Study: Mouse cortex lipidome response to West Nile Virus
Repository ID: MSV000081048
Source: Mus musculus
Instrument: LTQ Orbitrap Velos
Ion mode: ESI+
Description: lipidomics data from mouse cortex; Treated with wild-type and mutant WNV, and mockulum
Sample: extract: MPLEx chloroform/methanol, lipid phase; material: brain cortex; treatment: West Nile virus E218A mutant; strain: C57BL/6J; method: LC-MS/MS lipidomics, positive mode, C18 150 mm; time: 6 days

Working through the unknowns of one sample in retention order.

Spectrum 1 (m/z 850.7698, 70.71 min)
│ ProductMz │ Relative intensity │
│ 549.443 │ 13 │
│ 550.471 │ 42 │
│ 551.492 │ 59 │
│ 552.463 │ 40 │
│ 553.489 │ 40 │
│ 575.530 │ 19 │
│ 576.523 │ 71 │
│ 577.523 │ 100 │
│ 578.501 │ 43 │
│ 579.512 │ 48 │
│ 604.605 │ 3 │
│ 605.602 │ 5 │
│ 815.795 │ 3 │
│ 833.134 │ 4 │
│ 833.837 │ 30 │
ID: Ion formula probably C53H102NO6+. What was isolated is the M+2 isotope of that ion.

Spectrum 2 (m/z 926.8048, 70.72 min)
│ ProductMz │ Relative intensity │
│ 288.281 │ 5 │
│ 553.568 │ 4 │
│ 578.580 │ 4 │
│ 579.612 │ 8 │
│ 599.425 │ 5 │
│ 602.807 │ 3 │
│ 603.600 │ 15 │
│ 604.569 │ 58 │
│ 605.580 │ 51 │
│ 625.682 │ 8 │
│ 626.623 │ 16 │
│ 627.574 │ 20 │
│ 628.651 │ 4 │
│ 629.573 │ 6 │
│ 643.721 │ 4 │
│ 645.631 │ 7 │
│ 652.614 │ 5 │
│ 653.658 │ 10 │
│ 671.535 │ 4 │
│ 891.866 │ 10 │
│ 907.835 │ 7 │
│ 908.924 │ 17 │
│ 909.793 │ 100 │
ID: Composition C59H106NO6+; not identified further. What was isolated is the M+2 isotope of that ion.

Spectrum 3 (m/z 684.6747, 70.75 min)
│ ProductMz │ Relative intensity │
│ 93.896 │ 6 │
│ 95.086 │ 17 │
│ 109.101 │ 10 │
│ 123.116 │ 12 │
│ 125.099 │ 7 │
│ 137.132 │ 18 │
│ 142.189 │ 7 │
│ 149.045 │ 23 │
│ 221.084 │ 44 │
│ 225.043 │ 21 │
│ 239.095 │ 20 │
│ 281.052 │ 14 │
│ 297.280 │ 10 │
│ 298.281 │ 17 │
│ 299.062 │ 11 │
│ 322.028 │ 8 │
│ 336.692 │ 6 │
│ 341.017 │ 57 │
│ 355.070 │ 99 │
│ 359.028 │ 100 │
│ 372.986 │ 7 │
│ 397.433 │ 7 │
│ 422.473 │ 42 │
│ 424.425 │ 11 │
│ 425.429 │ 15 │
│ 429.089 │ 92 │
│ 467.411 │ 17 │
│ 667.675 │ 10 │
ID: Low-mass fragments fit 137.132 C10H17+, 123.116 C9H15+, 109.101 C8H13+, 95.086 C7H11+. No confident formula. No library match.

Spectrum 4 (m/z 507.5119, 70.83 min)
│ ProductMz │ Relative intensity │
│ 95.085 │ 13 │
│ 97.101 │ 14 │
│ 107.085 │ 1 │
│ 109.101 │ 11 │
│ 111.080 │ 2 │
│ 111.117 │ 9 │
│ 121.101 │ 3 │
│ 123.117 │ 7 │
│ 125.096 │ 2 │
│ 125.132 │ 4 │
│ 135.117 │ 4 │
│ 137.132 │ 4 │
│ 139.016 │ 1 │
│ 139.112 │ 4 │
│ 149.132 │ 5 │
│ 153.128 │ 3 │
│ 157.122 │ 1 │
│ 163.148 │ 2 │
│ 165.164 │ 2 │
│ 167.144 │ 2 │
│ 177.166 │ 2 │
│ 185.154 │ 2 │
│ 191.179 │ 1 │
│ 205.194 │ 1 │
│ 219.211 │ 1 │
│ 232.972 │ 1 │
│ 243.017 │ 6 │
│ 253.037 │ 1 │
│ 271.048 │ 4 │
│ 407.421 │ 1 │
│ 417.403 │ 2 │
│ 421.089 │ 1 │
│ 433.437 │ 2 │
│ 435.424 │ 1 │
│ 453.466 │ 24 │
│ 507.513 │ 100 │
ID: Ion formula probably C34H67O2+. Estimated probability 0.52.
Annotated peaks: m/z 95.085 C7H11+ | m/z 97.101 C7H13+ | m/z 107.085 C8H11+ | m/z 109.101 C8H13+ | m/z 111.080 C7H11O+ | m/z 111.117 C8H15+ | m/z 121.101 C9H13+ | m/z 123.117 C9H15+ | m/z 125.096 C8H13O+ | m/z 125.132 C9H17+ | m/z 135.117 C10H15+ | m/z 137.132 C10H17+ | m/z 139.112 C9H15O+ | m/z 149.132 C11H17+ | m/z 153.128 C10H17O+ | m/z 157.122 C9H17O2+ | m/z 163.148 C12H19+ | m/z 165.164 C12H21+ | m/z 167.144 C11H19O+ | m/z 185.154 C11H21O2+ | m/z 191.179 C14H23+ | m/z 219.211 C16H27+ | m/z 453.466 C30H61O2+ (loss of C4H6) | m/z 507.513 C34H67O2+ (precursor)

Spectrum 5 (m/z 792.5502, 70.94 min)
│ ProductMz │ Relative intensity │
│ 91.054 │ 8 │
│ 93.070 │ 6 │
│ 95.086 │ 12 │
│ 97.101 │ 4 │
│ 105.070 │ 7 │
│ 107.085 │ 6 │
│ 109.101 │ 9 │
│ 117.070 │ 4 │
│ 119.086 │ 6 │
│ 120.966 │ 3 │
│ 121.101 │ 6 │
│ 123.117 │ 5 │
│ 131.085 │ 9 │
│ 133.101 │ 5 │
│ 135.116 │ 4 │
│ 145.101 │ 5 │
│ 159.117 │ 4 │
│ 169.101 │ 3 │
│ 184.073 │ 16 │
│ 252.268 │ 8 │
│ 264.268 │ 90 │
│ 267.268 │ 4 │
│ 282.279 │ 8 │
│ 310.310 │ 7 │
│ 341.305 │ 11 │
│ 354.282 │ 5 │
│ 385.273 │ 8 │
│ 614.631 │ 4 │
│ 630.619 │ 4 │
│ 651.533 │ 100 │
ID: Composition C45H79NO8P+; not identified further. Class: Glycerophospholipids. Estimated probability 1.00.
Annotated peaks: m/z 91.054 C7H7+ | m/z 93.070 C7H9+ | m/z 95.086 C7H11+ | m/z 97.101 C7H13+ | m/z 105.070 C8H9+ | m/z 107.085 C8H11+ | m/z 109.101 C8H13+ | m/z 117.070 C9H9+ | m/z 119.086 C9H11+ | m/z 121.101 C9H13+ | m/z 123.117 C9H15+ | m/z 131.085 C10H11+ | m/z 133.101 C10H13+ | m/z 135.116 C10H15+ | m/z 145.101 C11H13+ | m/z 159.117 C12H15+ | m/z 184.073 C5H15NO4P+ | m/z 252.268 C17H34N+ | m/z 264.268 C18H34N+ | m/z 282.279 C18H36NO+ | m/z 310.310 C20H40NO+ | m/z 341.305 C21H41O3+

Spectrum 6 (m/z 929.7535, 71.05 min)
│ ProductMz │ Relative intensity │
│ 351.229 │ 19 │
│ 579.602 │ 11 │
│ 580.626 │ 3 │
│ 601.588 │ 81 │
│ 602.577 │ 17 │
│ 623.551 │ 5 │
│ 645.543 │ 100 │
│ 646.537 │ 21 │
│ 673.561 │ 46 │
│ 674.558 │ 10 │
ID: Likely formula C59H102O6 ([M+Na]+, ion C59H102NaO6+). Estimated probability 0.75.
Annotated peaks: m/z 351.229 C22H32NaO2+ | m/z 601.588 C39H78NaO2+

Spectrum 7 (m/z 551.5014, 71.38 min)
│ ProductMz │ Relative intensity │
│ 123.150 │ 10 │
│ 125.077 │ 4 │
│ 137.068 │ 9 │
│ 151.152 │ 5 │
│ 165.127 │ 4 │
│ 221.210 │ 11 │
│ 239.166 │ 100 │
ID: Composition C35H67O4+; not identified further. This scan alone may not settle the call.

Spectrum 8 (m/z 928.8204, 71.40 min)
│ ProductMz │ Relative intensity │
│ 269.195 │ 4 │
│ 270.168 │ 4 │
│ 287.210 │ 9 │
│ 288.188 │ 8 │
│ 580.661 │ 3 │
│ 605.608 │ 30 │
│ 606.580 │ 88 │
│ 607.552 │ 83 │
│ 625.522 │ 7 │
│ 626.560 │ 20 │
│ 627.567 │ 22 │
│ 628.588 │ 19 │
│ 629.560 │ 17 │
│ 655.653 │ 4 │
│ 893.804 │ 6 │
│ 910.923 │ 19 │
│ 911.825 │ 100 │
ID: Ion formula probably C59H108NO6+. What was isolated is the M+2 isotope of that ion. Estimated probability 0.82.

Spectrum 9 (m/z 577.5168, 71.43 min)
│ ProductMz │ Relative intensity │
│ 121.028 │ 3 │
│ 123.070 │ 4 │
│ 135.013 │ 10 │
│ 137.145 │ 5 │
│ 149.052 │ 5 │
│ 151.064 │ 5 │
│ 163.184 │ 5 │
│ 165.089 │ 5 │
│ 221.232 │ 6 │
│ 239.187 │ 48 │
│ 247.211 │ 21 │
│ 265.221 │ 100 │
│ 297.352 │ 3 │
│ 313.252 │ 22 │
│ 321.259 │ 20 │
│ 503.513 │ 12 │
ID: Ion formula probably C37H69O4+. Some main peaks are unassigned, so the spectrum may be mixed.

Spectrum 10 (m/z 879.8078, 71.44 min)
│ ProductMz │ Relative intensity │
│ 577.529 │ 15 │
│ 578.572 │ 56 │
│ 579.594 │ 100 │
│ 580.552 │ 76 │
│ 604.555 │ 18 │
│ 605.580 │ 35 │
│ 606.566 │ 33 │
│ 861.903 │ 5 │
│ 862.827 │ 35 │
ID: Ion formula probably C54H107N2O6+. This scan alone may not settle the call. Estimated probability 0.75.
Annotated peaks: m/z 577.529 C36H69N2O3+ | m/z 604.555 C38H72N2O3+•

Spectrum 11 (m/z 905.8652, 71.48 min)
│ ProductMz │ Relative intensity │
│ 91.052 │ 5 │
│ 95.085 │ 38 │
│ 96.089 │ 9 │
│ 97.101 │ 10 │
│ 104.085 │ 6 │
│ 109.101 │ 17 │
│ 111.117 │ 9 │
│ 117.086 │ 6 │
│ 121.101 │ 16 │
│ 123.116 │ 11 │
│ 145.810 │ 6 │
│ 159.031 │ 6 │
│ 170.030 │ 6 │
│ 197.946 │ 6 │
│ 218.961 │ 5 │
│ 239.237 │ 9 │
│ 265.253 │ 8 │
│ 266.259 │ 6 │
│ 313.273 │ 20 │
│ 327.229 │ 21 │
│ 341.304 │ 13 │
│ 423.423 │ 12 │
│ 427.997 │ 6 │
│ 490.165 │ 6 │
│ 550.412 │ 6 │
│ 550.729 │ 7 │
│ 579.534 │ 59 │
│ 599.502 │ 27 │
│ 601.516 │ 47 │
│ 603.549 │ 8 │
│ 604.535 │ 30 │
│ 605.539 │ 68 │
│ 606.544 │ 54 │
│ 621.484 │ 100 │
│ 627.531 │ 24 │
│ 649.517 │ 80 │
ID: Low-mass fragments fit 123.116 C9H15+, 121.101 C9H13+, 111.117 C8H15+, 109.101 C8H13+, 97.101 C7H13+, 95.085 C7H11+. No confident formula. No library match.

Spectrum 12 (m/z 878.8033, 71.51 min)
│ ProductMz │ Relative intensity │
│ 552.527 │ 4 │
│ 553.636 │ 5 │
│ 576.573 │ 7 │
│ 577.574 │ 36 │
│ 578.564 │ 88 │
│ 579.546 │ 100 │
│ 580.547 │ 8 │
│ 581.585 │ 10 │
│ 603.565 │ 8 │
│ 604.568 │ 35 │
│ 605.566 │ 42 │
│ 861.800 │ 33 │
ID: Ion formula probably C55H106NO6+. What was isolated is the M+2 isotope of that ion.

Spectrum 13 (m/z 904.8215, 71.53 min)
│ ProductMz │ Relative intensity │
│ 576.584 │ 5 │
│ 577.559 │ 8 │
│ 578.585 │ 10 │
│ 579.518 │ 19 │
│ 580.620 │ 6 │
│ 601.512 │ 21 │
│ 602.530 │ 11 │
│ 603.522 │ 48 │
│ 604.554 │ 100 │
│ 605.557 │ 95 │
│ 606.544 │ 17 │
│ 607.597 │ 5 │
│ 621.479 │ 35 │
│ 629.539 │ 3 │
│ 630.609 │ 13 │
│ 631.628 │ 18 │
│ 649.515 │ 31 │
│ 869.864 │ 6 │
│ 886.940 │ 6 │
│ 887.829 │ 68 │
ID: Ion formula probably C57H108NO6+. What was isolated is the M+2 isotope of that ion.

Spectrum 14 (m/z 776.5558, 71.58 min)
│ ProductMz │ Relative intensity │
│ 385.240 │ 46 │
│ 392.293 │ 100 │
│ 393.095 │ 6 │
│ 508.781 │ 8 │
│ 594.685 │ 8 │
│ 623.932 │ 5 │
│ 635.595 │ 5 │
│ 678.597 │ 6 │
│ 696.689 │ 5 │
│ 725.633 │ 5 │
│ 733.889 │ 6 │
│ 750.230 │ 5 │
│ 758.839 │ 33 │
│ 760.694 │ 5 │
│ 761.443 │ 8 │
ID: Ion formula probably C45H79NO7P+. Class: Glycerophospholipids. Estimated probability 0.76.
Annotated peaks: m/z 385.240 C27H31NO+• | m/z 392.293 C20H43NO4P+

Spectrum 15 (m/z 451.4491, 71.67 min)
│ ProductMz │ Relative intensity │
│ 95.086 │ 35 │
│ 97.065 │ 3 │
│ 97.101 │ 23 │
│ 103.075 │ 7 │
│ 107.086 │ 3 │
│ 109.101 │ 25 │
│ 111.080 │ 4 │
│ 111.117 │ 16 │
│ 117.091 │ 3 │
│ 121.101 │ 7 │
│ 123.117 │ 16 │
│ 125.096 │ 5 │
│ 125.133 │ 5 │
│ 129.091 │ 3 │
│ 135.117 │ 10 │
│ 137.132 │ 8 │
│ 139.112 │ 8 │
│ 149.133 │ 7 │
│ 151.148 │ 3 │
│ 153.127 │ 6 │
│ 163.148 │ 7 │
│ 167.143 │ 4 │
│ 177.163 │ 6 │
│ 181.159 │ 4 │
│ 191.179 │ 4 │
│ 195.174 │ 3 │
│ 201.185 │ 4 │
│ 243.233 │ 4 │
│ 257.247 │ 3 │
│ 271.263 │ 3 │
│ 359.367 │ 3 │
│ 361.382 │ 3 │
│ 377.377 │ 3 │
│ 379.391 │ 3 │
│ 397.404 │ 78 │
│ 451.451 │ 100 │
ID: Ion formula probably C30H59O2+. This scan alone may not settle the call. Estimated probability 0.69.
Annotated peaks: m/z 95.086 C7H11+ | m/z 97.065 C6H9O+ | m/z 97.101 C7H13+ | m/z 103.075 C5H11O2+ | m/z 109.101 C8H13+ | m/z 111.080 C7H11O+ | m/z 111.117 C8H15+ | m/z 117.091 C6H13O2+ | m/z 121.101 C9H13+ | m/z 123.117 C9H15+ | m/z 125.096 C8H13O+ | m/z 125.133 C9H17+ | m/z 135.117 C10H15+ | m/z 137.132 C10H17+ | m/z 139.112 C9H15O+ | m/z 149.133 C11H17+ | m/z 153.127 C10H17O+ | m/z 163.148 C12H19+ | m/z 167.143 C11H19O+ | m/z 177.163 C13H21+ | m/z 181.159 C12H21O+ | m/z 191.179 C14H23+ | m/z 201.185 C12H25O2+ | m/z 243.233 C15H31O2+ | m/z 271.263 C17H35O2+ (loss of C13H24) | m/z 397.404 C26H53O2+ (loss of C4H6) | m/z 451.451 C30H59O2+ (precursor)

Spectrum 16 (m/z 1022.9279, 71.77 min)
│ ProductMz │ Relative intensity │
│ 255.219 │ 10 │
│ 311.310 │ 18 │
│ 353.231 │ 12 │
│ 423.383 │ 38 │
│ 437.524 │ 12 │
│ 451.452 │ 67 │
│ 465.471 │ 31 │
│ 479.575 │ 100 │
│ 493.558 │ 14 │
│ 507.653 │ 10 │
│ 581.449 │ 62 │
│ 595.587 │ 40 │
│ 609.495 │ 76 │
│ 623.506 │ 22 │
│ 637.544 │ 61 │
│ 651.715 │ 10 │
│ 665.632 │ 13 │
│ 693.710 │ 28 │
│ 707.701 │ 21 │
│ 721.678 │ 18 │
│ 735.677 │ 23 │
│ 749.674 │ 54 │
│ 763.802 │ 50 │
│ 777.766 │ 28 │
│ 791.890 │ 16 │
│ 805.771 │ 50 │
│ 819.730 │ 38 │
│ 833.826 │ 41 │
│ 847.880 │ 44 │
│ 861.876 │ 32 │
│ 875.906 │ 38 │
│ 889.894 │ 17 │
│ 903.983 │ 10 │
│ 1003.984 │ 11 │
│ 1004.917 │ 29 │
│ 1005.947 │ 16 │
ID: Ion formula probably C63H124NO8+. This scan alone may not settle the call.
